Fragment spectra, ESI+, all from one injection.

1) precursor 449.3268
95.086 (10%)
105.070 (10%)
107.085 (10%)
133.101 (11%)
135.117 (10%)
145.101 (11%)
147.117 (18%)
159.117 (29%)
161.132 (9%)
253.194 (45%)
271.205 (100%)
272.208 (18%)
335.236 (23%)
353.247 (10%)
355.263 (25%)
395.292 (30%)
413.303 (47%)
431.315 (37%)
C27H45O5+; most likely C27H44O5 as [M+H]+. No structure assigned. Estimated probability 0.73. tR 4.7 min.
Peak formulas, by exact mass: 95.086 C7H11+ | 105.070 C8H9+ | 107.085 C8H11+ | 133.101 C10H13+ | 135.117 C10H15+ | 145.101 C11H13+ | 147.117 C11H15+ | 159.117 C12H15+ | 161.132 C12H17+ | 271.205 C19H27O+ | 335.236 C24H31O+ | 353.247 C24H33O2+ (loss of C3H12O3) | 355.263 C24H35O2+ (loss of C3H10O3) | 431.315 C27H43O4+ (loss of H2O)

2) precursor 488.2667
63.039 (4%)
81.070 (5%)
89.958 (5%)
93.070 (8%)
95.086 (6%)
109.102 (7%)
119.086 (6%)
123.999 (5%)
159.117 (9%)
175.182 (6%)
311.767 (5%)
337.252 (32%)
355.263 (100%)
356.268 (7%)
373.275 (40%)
Fragments with one fitting formula: 159.117 C12H15+, 119.086 C9H11+, 109.102 C8H13+, 95.086 C7H11+, 93.070 C7H9+. tR 4.9 min.

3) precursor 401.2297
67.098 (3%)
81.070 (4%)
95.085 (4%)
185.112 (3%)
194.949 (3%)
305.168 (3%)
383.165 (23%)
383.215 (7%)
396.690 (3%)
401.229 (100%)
Tentative composition C22H34NaO5+. tR 4.9 min.

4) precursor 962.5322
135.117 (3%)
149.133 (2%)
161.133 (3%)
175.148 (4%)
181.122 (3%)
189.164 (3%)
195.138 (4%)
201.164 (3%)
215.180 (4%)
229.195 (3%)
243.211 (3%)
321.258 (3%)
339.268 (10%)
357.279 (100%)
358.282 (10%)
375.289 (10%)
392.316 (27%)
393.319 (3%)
Tentatively CC(CCC(=O)O)C1CCC2C3CCC4CC(OS(=O)(=O)O)CCC4(C)C3CC(O)C12C or a related isomer (C24H40O7S, [2M+NH4]+). Another ion of the same compound would help confirm this. Estimated probability 0.53. tR 4.9 min.
Peak formulas, by exact mass: 175.148 C13H19+ | 195.138 C12H19O2+ | 215.180 C16H23+ | 339.268 C24H35O+ | 357.279 C24H37O2+ | 375.289 C24H39O3+ | 392.316 C24H42NO3+

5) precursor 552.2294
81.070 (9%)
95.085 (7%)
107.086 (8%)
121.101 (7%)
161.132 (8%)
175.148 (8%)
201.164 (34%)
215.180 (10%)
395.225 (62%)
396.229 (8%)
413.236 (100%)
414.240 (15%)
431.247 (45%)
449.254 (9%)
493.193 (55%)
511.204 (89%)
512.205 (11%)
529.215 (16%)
Fragments with one fitting formula: 161.132 C12H17+, 121.101 C9H13+, 107.086 C8H11+, 95.085 C7H11+, 81.070 C6H9+. tR 4.9 min.

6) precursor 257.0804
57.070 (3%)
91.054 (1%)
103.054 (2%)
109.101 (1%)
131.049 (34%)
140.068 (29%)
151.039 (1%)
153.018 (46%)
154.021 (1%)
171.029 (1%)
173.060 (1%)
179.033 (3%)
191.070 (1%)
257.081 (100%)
C15H13O4+; most likely C15H12O4 as [M+H]+. No structure assigned. Estimated probability 0.96. tR 5.0 min.
Peak formulas, by exact mass: 131.049 C9H7O+ | 153.018 C7H5O4+ | 179.033 C9H7O4+ (loss of C6H6) | 257.081 C15H13O4+ precursor
Candidates for C15H12O4 [M+H]+, with the chance of each: O=C1CC(=C2C=CCC=C2)Oc2cc(O)cc(O)c21 (in silico), p=12% | O=C1C=C(O)CC(=O)C1=C(O)C=Cc1ccccc1 (in silico), p=8% | not listed, p=80%

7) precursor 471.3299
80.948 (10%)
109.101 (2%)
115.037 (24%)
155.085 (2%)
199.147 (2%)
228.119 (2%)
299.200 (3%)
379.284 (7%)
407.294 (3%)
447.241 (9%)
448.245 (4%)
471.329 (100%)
Fragments with one fitting formula: 155.085 C12H11+, 109.101 C8H13+. tR 5.4 min.

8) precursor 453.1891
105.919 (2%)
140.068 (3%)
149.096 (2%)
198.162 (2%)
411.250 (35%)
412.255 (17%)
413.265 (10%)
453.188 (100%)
Tentative composition C24H30NaO7+. Another ion of the same compound would help confirm this. tR 5.5 min.

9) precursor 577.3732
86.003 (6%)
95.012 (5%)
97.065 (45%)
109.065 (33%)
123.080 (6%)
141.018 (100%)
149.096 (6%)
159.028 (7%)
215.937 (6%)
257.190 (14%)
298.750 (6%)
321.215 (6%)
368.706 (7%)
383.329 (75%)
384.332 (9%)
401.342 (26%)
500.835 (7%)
C33H53O8+; most likely C33H52O8 as [M+H]+. No structure assigned. Estimated probability 0.87. tR 6.2 min.
Peak formulas, by exact mass: 95.012 C5H3O2+ | 97.065 C6H9O+ | 109.065 C7H9O+ | 123.080 C8H11O+ | 141.018 C6H5O4+ | 149.096 C10H13O+ | 159.028 C6H7O5+ | 257.190 C18H25O+ | 401.342 C27H45O2+
Candidates for C33H52O8 [M+H]+, with the chance of each: CC(C)CCCC(C)C1C(OC2OC(C(=O)O)C(O)C(O)C2O)CC2C3CCC4=CC(=O)CCC4(C)C3CCC21C (in silico), p=5% | CC(CCCC(C)C1CCC2C3CCC4=CC(=O)CCC4(C)C3CCC12C)COC1OC(C(=O)O)C(O)C(O)C1O (in silico), p=3% | CC(C)CCC(OC1OC(C(=O)O)C(O)C(O)C1O)C(C)C1CCC2C3CCC4=CC(=O)CCC4(C)C3CCC12C (in silico), p=3% | not listed, p=89%

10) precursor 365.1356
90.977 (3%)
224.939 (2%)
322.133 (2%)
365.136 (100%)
Composition C20H22NaO5+; not identified further. Another ion of the same compound would help confirm this. tR 6.5 min.

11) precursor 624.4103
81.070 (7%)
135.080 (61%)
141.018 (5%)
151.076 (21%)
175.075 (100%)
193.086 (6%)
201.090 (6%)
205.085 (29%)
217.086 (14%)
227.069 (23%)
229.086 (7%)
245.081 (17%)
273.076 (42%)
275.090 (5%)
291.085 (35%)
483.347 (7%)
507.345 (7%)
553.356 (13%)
Fragments with one fitting formula: 151.076 C9H11O2+, 135.080 C9H11O+, 81.070 C6H9+. tR 6.5 min.

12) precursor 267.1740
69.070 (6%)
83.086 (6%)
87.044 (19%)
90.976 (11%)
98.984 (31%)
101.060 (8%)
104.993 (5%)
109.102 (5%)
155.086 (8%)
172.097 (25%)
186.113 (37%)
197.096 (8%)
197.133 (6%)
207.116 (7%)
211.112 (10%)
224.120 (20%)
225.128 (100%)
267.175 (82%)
Tentative composition C19H23O+. tR 6.8 min.

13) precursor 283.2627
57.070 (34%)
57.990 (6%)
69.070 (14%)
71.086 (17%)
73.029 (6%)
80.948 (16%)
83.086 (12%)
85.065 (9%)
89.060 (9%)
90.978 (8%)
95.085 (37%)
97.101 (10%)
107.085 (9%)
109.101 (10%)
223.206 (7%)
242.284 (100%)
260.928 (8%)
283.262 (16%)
C18H35O2+; most likely C18H34O2 as [M+H]+. No structure assigned. Estimated probability 0.79. tR 7.3 min.
Peak formulas, by exact mass: 57.070 C4H9+ | 69.070 C5H9+ | 71.086 C5H11+ | 73.029 C3H5O2+ | 83.086 C6H11+ | 85.065 C5H9O+ | 95.085 C7H11+ | 97.101 C7H13+ | 107.085 C8H11+ | 109.101 C8H13+ | 223.206 C15H27O+ (loss of C3H8O) | 283.262 C18H35O2+ precursor

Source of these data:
Sample origin: Mus musculus
Acquired on: Q Exactive
Preparation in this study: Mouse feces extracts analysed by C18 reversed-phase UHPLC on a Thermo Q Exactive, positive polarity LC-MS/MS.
Material: feces
Medium: high-fat diet
Genotype: Fpr1 knockout
Data set: SEED - Fpr1
Tags: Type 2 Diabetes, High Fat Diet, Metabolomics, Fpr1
